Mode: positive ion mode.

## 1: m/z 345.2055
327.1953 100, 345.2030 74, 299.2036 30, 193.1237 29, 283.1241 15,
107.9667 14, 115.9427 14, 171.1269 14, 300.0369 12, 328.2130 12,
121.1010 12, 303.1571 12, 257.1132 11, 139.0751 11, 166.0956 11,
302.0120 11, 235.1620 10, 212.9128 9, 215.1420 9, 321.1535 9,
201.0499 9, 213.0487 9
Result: C21H29O4+; most likely C21H28O4 as [M+H]+. No structure assigned. Estimated probability 0.90. RT = 4.5 min.
Peak formulas, by exact mass: 345.2030 C21H29O4+ (precursor) | 327.1953 C21H27O3+ loss of H2O | 303.1571 C18H23O4+ loss of C3H6 | 299.2036 C20H27O2+ loss of CH2O2 | 215.1420 C15H19O+ | 193.1237 C12H17O2+ | 139.0751 C8H11O2+ | 121.1010 C9H13+
Candidates for C21H28O4 [M+H]+, with the chance of each: 11-Nor-9-carboxy-.DELTA.9-THC, CCCCCc1cc(O)c2c(c1)OC(C)(C)C1CCC(C(=O)O)=CC21 (0.36) | something else (0.64)

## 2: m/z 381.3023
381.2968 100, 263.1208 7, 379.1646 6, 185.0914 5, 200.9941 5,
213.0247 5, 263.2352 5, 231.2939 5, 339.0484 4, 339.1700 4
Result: The ion is C21H42NaO4+. This ion alone may not settle the call. RT = 5.6 min

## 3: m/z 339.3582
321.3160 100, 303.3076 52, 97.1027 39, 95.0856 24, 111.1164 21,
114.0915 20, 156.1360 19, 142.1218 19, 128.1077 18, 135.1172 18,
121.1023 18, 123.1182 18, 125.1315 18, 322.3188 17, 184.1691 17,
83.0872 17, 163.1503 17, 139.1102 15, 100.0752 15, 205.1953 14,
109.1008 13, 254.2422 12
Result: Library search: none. No confident formula. Fragments with one fitting formula: 125.1315 C9H17+, 123.1182 C9H15+, 121.1023 C9H13+, 111.1164 C8H15+, 97.1027 C7H13+, 83.0872 C6H11+. RT = 6.0 min

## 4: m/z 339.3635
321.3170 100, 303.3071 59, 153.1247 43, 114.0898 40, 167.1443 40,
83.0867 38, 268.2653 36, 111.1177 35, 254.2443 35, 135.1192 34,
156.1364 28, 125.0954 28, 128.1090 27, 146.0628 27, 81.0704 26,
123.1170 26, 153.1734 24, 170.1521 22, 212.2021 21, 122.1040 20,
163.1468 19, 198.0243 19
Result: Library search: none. No confident formula. Fragments with one fitting formula: 111.1177 C8H15+, 83.0867 C6H11+, 81.0704 C6H9+. RT = 6.0 min

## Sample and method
Species: Homo sapiens
Instrument: maXis
Preparation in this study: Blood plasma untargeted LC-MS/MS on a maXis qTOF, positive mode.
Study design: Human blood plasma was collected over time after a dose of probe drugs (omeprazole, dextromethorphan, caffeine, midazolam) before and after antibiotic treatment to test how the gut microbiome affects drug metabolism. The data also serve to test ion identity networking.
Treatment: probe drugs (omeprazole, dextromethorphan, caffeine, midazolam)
Method: LC-MS/MS positive mode maXis
Time: 240 min after dosing
Material: blood plasma
Clinical group: before antibiotics
Dataset: INN - Drug Metabolism Blood
